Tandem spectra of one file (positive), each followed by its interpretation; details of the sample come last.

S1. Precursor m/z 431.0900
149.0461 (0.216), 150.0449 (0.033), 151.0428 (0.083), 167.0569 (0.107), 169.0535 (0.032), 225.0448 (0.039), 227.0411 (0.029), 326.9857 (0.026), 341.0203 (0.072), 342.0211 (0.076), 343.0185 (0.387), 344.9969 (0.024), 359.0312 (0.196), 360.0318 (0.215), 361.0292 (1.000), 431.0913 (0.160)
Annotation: Reads as metal adduct ion. Confidence 0.54. tR 3617 s.

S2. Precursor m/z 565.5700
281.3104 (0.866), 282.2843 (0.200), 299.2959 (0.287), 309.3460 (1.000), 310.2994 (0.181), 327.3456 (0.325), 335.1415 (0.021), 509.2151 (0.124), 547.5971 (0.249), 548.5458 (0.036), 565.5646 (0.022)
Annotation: Ion formula C36H73N2O2+; adduct and structure open. A better scan would help confirm this. Some main peaks are unassigned, so the spectrum may be mixed. tR 3642 s.

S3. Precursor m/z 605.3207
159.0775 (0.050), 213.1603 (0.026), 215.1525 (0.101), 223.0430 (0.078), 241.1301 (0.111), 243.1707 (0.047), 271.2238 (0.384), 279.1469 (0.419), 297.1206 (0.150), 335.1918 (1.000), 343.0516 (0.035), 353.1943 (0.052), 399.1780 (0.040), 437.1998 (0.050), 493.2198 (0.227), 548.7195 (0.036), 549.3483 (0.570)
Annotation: Ion formula C33H51O6P2+; adduct and structure open. A better scan would help confirm this. Some main peaks are unassigned, so the spectrum may be mixed. tR 3647 s.

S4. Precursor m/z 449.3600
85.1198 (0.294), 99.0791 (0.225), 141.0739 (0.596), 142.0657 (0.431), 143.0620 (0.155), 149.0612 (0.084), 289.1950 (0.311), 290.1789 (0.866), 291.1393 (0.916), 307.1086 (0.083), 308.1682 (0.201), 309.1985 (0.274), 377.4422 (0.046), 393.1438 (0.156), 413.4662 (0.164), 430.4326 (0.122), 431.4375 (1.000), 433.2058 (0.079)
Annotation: By mass alone: 143.0620 C9H7N2+, 142.0657 C10H8N+. tR 3650 s.

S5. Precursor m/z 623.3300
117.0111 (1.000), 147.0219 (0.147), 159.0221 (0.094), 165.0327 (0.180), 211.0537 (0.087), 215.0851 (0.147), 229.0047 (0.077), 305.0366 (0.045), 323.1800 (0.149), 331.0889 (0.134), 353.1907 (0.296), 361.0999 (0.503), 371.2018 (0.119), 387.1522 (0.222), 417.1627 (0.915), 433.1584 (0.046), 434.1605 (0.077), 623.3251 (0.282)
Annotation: Tentative formulas, best first: C33H53O7P2+ (score 0.25, explains 94%). tR 3677 s.

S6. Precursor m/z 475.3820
93.0704 (0.034), 95.0862 (0.097) "C7H11+", 97.1020 (0.097) "C7H13+", 109.1023 (0.097) "C8H13+", 111.1174 (0.058) "C8H15+", 121.1020 (0.063) "C9H13+", 123.1178 (0.085) "C9H15+", 135.1178 (0.062) "C10H15+", 149.0245 (1.000) "C8H5O3+", 167.0359 (0.039), 337.9438 (0.036), 372.6510 (0.036), 419.3849 (0.041), 436.1266 (0.029), 444.5002 (0.029), 457.4441 (0.161)
Annotation: Ion C30H51O4+, likely [M+H]+ of C30H50O4; structure open. Class: Benzene and substituted derivatives. Confidence 0.92. tR 3678 s.
Ranked candidates for C30H50O4 [M+H]+: Diundecyl phthalate, CCCCCCCCCCCOC(=O)c1ccccc1C(=O)OCCCCCCCCCCC: 30%; bis(9-methyldecyl) benzene-1,2-dicarboxylate, CC(C)CCCCCCCCOC(=O)c1ccccc1C(=O)OCCCCCCCCC(C)C: 11%; 2-docosoxycarbonylbenzoic acid, CCCCCCCCCCCCCCCCCCCCCCOC(=O)c1ccccc1C(=O)O: 8%; 1-O-decyl 2-O-dodecyl benzene-1,2-dicarboxylate, CCCCCCCCCCCCOC(=O)c1ccccc1C(=O)OCCCCCCCCCC: 5%; diundecan-2-yl benzene-1,2-dicarboxylate, CCCCCCCCCC(C)OC(=O)c1ccccc1C(=O)OC(C)CCCCCCCCC: 4%; something else: 42%

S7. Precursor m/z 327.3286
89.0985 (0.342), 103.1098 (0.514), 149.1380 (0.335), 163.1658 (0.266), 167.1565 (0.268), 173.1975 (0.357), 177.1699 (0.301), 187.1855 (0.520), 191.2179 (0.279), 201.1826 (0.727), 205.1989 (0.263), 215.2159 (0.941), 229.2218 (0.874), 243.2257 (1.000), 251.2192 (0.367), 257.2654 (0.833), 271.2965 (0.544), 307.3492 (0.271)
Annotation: Ion formula C21H43O2+; adduct and structure open. A better scan would help confirm this. Some main peaks are unassigned, so the spectrum may be mixed. tR 3693 s.

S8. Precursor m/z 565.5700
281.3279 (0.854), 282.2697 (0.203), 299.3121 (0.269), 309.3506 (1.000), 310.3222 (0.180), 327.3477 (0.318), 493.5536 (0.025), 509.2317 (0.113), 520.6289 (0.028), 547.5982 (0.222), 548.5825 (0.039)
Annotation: Ion formula C36H73N2O2+; adduct and structure open. A better scan would help confirm this. tR 3705 s.

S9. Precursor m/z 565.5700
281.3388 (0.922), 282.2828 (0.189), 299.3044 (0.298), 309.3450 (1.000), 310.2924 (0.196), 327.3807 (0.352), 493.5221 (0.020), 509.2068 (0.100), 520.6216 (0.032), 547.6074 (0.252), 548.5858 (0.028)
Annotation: Ion formula C36H73N2O2+; adduct and structure open. A better scan would help confirm this. Some main peaks are unassigned, so the spectrum may be mixed. tR 3705 s.

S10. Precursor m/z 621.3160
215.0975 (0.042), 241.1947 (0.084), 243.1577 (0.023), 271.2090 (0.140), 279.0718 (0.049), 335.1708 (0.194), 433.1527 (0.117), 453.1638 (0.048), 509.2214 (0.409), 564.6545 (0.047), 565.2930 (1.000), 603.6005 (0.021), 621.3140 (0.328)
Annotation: Ion formula C33H51O7P2+; adduct and structure open. A better scan would help confirm this. tR 3709 s.

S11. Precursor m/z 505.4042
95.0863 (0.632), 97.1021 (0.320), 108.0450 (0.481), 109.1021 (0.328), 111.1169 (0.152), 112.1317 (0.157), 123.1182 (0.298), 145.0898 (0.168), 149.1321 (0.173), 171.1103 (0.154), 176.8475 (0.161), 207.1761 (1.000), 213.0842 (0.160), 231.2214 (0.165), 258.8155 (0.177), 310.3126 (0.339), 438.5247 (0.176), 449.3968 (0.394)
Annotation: By mass alone: 123.1182 C9H15+, 109.1021 C8H13+, 97.1021 C7H13+, 95.0863 C7H11+. Tentative formulas, best first: C30H53N2O4+ (score 0.27, explains 55%). tR 3710 s.

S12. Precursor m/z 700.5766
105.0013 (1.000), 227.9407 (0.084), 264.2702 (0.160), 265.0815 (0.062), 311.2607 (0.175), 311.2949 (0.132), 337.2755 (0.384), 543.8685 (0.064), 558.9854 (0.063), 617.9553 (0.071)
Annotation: Ion formula probably C40H78NO8+. A better scan would help confirm this. Some main peaks are unassigned, so the spectrum may be mixed. tR 3713 s.

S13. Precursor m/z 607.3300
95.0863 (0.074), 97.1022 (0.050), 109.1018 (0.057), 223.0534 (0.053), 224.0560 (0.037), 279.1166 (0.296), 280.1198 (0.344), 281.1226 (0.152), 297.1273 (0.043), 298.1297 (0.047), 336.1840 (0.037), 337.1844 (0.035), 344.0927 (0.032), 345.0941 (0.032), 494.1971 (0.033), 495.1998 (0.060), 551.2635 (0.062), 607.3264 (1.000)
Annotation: By mass alone: 109.1018 C8H13+, 97.1022 C7H13+, 95.0863 C7H11+. tR 3714 s.

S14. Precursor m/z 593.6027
309.3291 (0.288) "C20H41N2+", 310.3129 (1.000) "C20H40NO+", 327.3395 (0.565) "C20H43N2O+", 593.6036 (0.034) "C38H77N2O2+ (precursor)"
Annotation: Likely CCCCCCCCCCCCCCCCCC(=O)NCCNC(=O)CCCCCCCCCCCCCCCCC or a close isomer (C38H76N2O2, [M+H]+). Class: Fatty Acyls. Confidence 0.75. tR 3716 s.
Ranked candidates for C38H76N2O2 [M+H]+: CCCCCCCCCCCCCCCCCC(=O)NCCNC(=O)CCCCCCCCCCCCCCCCC: 75%; something else: 25%

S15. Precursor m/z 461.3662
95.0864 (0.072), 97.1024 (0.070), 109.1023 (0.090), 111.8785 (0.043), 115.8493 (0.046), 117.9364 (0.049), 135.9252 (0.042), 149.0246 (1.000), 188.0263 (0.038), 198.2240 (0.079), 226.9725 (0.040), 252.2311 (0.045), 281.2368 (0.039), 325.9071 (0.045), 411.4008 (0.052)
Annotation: By mass alone: 109.1023 C8H13+, 97.1024 C7H13+, 95.0864 C7H11+. tR 3736 s.

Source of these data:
Organism: Mus musculus
MS platform: LTQ Orbitrap Velos
Preparation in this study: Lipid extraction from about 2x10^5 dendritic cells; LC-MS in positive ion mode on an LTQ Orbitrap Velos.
Time: 0 h
Material: dendritic cells
Method: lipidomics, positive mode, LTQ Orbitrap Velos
Treatment: untreated
Dataset: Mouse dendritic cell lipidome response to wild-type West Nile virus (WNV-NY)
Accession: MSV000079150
